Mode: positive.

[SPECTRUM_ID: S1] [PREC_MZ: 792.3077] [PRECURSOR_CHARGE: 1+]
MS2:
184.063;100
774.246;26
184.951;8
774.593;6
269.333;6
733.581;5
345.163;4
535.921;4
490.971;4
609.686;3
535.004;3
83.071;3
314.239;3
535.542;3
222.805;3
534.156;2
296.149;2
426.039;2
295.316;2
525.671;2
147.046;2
Ion formula probably C38H50NO17+. Much of the strong signal is not assigned to this ion. Retention time: 22.1 min.

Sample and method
Sample origin: Homo sapiens
Mass spectrometer: Orbitrap Eclipse
Sample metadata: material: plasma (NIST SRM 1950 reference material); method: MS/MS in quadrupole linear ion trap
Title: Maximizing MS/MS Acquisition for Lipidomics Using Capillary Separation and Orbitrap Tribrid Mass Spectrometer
Keywords: lipidomics, nanoLC, tribrid instrument
Repository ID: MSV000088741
